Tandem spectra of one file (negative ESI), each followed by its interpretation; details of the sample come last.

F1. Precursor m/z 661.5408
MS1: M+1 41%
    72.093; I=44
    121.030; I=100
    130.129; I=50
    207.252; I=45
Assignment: Tentative composition C41H73O6-. Eluted at 17.0 min. Energy setting: 30.

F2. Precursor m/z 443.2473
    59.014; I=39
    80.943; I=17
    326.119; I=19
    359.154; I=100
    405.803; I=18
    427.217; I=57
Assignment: Candidate ion formulas, none certain: C23H39O6S- (score 0.50, explains 77%). Eluted at 17.2 min. Energy setting: 30.

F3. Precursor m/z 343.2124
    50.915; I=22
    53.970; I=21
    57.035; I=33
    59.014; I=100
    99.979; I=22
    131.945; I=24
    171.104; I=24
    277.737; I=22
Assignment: Tentative composition C18H31O6-. The spectrum may be mixed. Eluted at 17.1 min. Energy setting: 30.

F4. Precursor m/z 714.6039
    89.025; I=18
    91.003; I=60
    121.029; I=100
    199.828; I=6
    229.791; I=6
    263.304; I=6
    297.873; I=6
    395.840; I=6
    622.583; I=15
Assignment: No confident match or formula. The spectrum may be mixed. Eluted at 17.2 min. Energy setting: 30.

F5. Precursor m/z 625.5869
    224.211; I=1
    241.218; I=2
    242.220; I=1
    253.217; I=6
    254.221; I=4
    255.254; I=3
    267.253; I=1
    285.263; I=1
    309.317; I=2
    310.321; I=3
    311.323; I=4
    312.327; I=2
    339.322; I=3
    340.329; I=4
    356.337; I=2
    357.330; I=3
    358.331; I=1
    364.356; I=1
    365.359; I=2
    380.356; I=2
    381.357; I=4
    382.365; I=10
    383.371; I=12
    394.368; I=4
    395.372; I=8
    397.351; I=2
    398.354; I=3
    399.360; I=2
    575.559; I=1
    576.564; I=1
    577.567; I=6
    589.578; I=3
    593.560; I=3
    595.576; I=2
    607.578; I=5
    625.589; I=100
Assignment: Losses from the precursor: H2O to 607.578, CH2O to 595.576. Eluted at 17.2 min. Energy setting: 30.

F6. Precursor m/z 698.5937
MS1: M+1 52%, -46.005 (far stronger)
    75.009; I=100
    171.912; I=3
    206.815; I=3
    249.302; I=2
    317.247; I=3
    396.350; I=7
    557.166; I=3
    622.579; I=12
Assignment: Tentative composition C41H80NO7-. (p = 0.52). Eluted at 17.2 min. Energy setting: 30.
Peaks:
m/z 622.579 C39H76NO4-
m/z 75.009 C2H3O3-

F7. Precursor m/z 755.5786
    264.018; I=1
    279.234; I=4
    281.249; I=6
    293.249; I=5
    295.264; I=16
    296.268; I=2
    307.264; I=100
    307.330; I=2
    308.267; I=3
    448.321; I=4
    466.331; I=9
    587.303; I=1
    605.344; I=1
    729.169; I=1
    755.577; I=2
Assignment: Tentatively the lipid PE O-38:3 (C43H82NO7P, [M-H]-). The selected precursor is its M+1 isotope peak. (p = 0.63). Eluted at 17.1 min. Energy setting: 30.

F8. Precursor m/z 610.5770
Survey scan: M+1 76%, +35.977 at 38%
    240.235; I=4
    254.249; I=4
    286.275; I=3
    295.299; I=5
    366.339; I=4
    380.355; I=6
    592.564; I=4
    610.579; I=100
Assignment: Tentative composition C38H76NO4-. Eluted at 17.2 min. Energy setting: 30.

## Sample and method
Species: Caenorhabditis elegans
MS platform: Thermo Orbitrap ID-X Tribrid
Medium: NGM plates with OP50, 51 mM NaCl
Time: day 1 adult
Genotype: wild type
Material: whole worms (day 1 adults)
Method: negative mode lipidomics, C18
This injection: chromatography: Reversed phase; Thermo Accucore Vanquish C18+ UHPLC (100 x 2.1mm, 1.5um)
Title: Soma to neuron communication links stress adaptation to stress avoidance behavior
